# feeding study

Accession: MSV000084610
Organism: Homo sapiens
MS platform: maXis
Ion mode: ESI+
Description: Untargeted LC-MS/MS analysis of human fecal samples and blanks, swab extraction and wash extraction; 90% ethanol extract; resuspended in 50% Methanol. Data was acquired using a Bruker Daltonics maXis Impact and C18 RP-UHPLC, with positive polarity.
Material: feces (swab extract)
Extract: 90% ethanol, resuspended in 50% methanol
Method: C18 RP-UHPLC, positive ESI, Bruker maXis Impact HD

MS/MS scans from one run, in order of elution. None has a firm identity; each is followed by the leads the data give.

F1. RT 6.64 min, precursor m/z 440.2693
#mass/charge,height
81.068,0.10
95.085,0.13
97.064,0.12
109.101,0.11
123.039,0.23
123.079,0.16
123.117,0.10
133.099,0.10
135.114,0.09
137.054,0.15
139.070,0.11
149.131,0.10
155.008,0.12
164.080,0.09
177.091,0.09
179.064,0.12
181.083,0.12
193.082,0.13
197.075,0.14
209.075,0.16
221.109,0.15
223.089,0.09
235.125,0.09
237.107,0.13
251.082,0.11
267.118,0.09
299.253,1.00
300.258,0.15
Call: By mass alone: 123.117 C9H15+, 109.101 C8H13+. No formula scored well. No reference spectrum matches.

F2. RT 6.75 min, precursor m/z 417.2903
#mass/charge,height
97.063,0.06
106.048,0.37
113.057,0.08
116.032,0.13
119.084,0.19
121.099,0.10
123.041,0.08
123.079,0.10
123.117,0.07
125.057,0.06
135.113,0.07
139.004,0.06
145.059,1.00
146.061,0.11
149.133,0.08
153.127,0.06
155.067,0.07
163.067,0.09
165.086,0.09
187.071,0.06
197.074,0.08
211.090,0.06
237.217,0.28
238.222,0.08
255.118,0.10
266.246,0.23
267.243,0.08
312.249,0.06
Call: By mass alone: 149.133 C11H17+, 135.113 C5H15N2O2+, 123.117 C9H15+. No formula scored well. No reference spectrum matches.

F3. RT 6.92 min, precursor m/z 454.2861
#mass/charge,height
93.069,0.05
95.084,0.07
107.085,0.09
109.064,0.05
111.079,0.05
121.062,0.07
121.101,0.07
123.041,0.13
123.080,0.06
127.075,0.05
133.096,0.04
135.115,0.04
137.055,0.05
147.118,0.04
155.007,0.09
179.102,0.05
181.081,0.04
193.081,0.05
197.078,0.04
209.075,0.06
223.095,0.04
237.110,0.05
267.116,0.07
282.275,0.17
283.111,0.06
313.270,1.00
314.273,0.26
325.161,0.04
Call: By mass alone: 121.101 C9H13+, 107.085 C8H11+, 93.069 C7H9+. No formula scored well. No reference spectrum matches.

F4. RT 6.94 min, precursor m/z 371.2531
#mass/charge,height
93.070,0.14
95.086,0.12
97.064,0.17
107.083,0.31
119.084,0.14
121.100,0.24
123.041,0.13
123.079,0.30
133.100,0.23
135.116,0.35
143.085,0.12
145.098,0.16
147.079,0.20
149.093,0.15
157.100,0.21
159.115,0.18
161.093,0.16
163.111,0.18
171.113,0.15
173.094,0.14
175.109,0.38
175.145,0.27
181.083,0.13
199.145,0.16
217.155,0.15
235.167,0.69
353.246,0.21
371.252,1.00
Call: By mass alone: 157.100 C12H13+, 95.086 C7H11+, 93.070 C7H9+. No formula scored well. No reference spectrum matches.

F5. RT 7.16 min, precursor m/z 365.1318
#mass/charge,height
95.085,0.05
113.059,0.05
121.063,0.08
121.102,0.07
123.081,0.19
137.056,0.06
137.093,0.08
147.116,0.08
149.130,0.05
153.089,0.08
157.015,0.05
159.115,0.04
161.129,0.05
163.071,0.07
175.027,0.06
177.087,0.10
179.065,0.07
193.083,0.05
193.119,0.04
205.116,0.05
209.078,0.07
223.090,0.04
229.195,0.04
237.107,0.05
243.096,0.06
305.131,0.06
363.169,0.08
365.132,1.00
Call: By mass alone: 161.129 C7H17N2O2+, 121.102 C9H13+. No formula scored well. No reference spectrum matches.

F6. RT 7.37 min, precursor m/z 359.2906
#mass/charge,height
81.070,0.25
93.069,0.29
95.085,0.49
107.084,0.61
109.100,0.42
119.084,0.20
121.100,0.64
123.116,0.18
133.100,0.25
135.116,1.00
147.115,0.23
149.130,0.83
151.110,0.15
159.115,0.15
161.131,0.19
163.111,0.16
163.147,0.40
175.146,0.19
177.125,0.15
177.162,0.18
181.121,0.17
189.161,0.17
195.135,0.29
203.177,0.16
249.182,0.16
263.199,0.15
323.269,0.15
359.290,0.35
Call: Neutral losses: 2 H2O to 323.269. By mass alone: 95.085 C7H11+, 93.069 C7H9+, 81.070 C6H9+. No formula scored well. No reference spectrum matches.

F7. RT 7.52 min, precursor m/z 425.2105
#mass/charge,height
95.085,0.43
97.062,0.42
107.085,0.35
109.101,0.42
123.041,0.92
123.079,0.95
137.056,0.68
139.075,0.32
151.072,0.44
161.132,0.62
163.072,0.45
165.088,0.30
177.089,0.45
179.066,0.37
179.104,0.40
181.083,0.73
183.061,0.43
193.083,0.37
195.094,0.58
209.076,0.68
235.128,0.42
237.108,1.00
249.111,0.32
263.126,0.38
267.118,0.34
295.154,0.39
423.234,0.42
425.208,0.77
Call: By mass alone: 109.101 C8H13+, 107.085 C8H11+, 95.085 C7H11+. No formula scored well. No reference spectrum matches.

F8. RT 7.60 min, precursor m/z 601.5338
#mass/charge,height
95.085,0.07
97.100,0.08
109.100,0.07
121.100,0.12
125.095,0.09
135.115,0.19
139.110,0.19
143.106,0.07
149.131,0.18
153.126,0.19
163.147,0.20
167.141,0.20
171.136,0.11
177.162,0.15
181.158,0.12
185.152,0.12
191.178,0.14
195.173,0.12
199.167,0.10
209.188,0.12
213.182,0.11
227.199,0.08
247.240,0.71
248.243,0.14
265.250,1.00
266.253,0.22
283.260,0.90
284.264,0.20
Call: By mass alone: 95.085 C7H11+. No formula scored well. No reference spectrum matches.

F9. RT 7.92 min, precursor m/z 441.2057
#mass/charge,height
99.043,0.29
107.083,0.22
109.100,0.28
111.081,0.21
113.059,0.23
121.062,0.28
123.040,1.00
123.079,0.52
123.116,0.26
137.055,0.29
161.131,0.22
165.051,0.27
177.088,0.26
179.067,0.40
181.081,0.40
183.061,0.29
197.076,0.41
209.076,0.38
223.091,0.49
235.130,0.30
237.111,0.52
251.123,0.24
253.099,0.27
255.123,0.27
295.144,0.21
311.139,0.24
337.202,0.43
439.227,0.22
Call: By mass alone: 123.116 C9H15+, 111.081 C7H11O+. No formula scored well. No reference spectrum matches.

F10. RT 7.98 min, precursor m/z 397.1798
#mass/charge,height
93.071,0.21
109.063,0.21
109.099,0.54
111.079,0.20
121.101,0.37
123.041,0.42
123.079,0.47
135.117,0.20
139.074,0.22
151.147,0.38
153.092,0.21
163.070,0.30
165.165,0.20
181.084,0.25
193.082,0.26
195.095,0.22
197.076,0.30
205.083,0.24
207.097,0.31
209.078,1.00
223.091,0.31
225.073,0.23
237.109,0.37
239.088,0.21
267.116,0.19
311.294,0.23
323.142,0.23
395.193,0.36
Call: By mass alone: 153.092 C9H13O2+, 135.117 C10H15+, 121.101 C9H13+, 93.071 C7H9+. No formula scored well. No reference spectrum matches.

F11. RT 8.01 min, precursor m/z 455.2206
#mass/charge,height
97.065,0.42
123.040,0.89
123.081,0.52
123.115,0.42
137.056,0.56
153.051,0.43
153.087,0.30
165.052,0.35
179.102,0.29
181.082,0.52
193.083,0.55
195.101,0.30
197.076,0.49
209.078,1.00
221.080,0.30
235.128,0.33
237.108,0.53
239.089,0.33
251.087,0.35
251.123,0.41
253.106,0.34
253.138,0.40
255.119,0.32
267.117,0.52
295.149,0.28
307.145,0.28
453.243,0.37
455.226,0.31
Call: No formula scored well. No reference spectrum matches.

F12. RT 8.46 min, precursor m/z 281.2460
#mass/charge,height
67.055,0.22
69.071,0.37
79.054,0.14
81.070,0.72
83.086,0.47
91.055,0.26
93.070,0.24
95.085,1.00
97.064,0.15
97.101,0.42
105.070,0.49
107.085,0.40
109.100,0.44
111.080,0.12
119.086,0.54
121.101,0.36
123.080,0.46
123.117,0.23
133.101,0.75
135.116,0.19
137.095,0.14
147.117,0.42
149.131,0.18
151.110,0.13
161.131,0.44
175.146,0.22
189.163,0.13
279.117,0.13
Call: A weak lead: FA 18:1;O, C18H34O3, [M+H-H2O]+. (p = 0.56).
Fragment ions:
69.071 = C5H9+
79.054 = C6H7+
81.070 = C6H9+
83.086 = C6H11+
91.055 = C7H7+
93.070 = C7H9+
95.085 = C7H11+
97.064 = C6H9O+
97.101 = C7H13+
105.070 = C8H9+
107.085 = C8H11+
111.080 = C7H11O+
119.086 = C9H11+
121.101 = C9H13+
123.117 = C9H15+
133.101 = C10H13+
137.095 = C9H13O+
147.117 = C11H15+

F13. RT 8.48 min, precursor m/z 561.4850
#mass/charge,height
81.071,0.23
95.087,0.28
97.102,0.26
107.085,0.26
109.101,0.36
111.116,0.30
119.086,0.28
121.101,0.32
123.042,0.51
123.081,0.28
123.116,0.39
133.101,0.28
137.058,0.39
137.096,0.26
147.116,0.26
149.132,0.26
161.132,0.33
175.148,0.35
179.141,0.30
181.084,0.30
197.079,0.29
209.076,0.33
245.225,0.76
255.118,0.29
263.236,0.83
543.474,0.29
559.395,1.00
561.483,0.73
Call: Neutral losses: H2O to 543.474. By mass alone: 161.132 C12H17+, 133.101 C10H13+, 123.116 C9H15+, 121.101 C9H13+, 119.086 C9H11+, 109.101 C8H13+, 107.085 C8H11+, 97.102 C7H13+, 81.071 C6H9+. No formula scored well. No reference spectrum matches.

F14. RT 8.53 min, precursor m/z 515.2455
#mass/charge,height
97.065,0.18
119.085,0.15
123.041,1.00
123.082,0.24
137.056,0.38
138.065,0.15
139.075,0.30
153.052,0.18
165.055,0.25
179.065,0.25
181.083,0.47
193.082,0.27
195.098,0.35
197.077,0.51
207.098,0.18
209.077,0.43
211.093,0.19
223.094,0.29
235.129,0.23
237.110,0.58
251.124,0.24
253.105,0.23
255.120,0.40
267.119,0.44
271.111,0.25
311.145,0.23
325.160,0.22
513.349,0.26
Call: Tentative composition C21H35N6O9+. This spectrum alone may not be enough to confirm it. (p = 0.68).
Fragment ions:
97.065 = C6H9O+
119.085 = C9H11+
137.056 = C3H9N2O4+
139.075 = C8H11O2+
165.055 = C9H9O3+
193.082 = C6H13N2O5+
195.098 = C6H15N2O5+
197.077 = C5H13N2O6+
207.098 = C7H15N2O5+
237.110 = C9H13N6O2+
251.124 = C9H19N2O6+
253.105 = C9H13N6O3+
311.145 = C11H23N2O8+

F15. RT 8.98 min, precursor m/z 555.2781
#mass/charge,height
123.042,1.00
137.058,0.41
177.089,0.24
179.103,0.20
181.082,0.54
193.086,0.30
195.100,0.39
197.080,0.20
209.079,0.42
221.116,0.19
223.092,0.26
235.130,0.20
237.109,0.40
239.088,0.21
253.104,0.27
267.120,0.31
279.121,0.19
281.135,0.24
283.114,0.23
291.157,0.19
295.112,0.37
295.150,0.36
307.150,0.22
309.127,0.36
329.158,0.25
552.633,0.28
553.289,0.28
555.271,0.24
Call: No formula scored well. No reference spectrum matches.

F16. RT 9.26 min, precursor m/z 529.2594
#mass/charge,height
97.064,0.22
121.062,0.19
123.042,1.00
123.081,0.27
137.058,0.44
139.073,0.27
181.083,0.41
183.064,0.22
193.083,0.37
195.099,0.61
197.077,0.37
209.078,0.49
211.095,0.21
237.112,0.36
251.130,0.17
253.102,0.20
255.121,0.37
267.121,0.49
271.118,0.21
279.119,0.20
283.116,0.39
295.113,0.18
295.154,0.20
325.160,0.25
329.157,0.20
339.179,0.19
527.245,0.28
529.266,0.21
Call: No formula scored well. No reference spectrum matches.

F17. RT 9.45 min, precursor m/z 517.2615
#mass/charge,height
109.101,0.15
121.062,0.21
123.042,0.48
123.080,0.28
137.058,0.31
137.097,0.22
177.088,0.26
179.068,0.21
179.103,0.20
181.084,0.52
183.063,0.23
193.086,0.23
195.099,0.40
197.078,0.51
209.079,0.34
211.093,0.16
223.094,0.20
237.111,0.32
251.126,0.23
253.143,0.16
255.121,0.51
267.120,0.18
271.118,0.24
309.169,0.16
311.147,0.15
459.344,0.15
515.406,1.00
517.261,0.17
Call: By mass alone: 137.097 C9H13O+, 109.101 C8H13+. No formula scored well. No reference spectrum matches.

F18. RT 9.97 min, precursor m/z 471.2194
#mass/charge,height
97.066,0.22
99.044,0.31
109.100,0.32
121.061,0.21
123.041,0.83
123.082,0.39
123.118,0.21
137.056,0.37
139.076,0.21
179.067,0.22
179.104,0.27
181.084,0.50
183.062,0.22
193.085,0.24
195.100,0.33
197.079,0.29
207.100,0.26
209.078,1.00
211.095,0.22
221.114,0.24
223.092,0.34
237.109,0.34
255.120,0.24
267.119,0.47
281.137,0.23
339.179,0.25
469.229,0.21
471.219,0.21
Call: Neutral losses: C5H8O4 to 339.179. By mass alone: 99.044 C5H7O2+. No formula scored well. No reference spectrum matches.

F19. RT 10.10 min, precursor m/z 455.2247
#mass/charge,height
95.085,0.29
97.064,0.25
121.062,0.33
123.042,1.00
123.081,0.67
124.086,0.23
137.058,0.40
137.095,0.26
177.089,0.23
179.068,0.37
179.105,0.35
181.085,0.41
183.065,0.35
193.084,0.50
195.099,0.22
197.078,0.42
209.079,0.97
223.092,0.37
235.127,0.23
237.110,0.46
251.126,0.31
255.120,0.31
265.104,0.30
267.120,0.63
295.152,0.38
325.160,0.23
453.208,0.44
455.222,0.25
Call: C21H36NaO9+; most likely C21H36O9 as [M+Na]+. No structure assigned. A better scan would help confirm this. (p = 0.82).
Fragment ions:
95.085 = C7H11+
121.062 = C6H10NaO+
137.058 = C6H10NaO2+
137.095 = C9H13O+
177.089 = C9H14NaO2+
179.068 = C8H12NaO3+
179.105 = C9H16NaO2+
183.065 = C9H11O4+
193.084 = C9H14NaO3+
195.099 = C9H16NaO3+
197.078 = C8H14NaO4+
237.110 = C11H18NaO4+
251.126 = C12H20NaO4+
255.120 = C11H20NaO5+
265.104 = C12H18NaO5+
267.120 = C12H20NaO5+
295.152 = C14H24NaO5+
455.222 = C21H36NaO9+ (precursor)
